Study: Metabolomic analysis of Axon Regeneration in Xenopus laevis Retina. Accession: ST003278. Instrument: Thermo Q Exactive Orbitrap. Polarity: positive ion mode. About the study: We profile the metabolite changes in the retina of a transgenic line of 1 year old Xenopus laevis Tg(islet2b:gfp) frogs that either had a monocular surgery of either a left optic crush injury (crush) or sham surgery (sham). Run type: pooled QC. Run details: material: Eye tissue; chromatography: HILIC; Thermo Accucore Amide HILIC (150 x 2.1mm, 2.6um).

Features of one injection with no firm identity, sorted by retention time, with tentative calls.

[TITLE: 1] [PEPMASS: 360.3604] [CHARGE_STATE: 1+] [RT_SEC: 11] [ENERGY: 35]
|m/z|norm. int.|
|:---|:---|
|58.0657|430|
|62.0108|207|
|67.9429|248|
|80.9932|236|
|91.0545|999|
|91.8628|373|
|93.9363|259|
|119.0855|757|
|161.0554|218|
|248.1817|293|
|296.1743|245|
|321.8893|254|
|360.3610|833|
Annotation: Composition C25H46N+; not identified further. This scan alone may not settle the call.

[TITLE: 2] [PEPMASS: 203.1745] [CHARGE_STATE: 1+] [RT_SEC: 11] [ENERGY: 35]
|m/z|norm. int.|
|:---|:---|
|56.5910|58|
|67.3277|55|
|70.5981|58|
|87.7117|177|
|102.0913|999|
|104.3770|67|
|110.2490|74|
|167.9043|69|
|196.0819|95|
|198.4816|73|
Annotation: Best ion formula, uncertain: C10H23N2O2+.
Peaks: m/z 102.0913 C5H12NO+ (C5H11NO lost)

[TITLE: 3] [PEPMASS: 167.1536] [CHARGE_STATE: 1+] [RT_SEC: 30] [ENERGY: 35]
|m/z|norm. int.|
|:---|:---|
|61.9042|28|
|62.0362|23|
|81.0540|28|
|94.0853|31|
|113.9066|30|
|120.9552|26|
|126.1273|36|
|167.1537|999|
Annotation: Best ion formula, uncertain: C10H19N2+.

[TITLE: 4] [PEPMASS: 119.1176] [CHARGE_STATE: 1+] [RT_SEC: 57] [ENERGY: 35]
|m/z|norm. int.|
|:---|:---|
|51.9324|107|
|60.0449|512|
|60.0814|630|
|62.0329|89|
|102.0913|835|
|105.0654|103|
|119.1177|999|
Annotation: Likely formula C5H14N2O ([M+H]+, ion C5H15N2O+).
Peaks: m/z 60.0449 C2H6NO+ (C3H9N lost); m/z 60.0814 C3H10N+ (C2H5NO lost); m/z 102.0913 C5H12NO+ (NH3 lost); m/z 119.1177 C5H15N2O+ precursor

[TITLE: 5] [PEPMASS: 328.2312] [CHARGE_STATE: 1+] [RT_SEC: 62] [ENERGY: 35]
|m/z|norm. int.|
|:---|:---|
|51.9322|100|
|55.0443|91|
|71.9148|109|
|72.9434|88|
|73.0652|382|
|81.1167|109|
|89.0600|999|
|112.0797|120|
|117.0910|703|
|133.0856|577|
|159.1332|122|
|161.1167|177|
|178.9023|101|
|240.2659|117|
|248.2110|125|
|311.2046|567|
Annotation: Small ions: 117.0910 C6H13O2+, 89.0600 C4H9O2+.

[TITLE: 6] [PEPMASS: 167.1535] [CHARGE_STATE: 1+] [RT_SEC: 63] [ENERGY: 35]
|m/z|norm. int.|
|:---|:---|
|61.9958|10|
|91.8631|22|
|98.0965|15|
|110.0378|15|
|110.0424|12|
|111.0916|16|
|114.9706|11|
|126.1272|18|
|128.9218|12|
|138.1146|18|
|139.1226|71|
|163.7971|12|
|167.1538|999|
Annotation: Best ion formula, uncertain: C10H19N2+. This spectrum alone may not be enough to confirm it.
Peaks: m/z 98.0965 C6H12N+ (C4H7N lost); m/z 111.0916 C6H11N2+ (C4H8 lost); m/z 126.1272 C8H16N+ (C2H3N lost); m/z 139.1226 C8H15N2+ (C2H4 lost); m/z 167.1538 C10H19N2+ precursor

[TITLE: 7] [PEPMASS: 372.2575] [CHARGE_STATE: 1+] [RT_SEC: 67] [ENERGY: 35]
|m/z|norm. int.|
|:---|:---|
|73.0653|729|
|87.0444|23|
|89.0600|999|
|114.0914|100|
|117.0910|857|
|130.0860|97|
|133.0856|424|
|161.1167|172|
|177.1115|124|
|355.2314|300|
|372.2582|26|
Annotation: [M+NH4]+ of C16H34O8, probably CCOCCOCCOCCOCCOCCOCCOCCO. Class: Organooxygen compounds.
Peaks: m/z 73.0653 C4H9O+; m/z 89.0600 C4H9O2+; m/z 117.0910 C6H13O2+; m/z 133.0856 C6H13O3+; m/z 161.1167 C8H17O3+; m/z 177.1115 C8H17O4+ (C8H21NO4 lost); m/z 355.2314 C16H35O8+ (NH3 lost); m/z 372.2582 C16H38NO8+ precursor
Structure candidates for C16H34O8 [M+NH4]+, most likely first: CCOCCOCCOCCOCCOCCOCCOCCO, p=72%; not listed, p=28%

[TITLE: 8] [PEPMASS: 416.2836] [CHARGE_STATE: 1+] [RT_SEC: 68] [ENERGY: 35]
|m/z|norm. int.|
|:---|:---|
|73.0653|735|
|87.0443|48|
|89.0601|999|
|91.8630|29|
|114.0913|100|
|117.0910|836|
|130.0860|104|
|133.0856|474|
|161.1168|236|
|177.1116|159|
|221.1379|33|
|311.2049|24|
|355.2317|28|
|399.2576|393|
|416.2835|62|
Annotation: [M+NH4]+ of C18H38O9, probably 3,6,9,12,15,18,21,24-octaoxahexacosan-1-ol, CCOCCOCCOCCOCCOCCOCCOCCOCCO. Class: Organooxygen compounds.
Peaks: m/z 73.0653 C4H9O+; m/z 87.0443 C4H7O2+; m/z 89.0601 C4H9O2+; m/z 117.0910 C6H13O2+; m/z 133.0856 C6H13O3+; m/z 161.1168 C8H17O3+; m/z 177.1116 C8H17O4+; m/z 399.2576 C18H39O9+ (NH3 lost); m/z 416.2835 C18H42NO9+ precursor
Structure candidates for C18H38O9 [M+NH4]+, most likely first: 3,6,9,12,15,18,21,24-octaoxahexacosan-1-ol, CCOCCOCCOCCOCCOCCOCCOCCOCCO, p=73%; not listed, p=27%
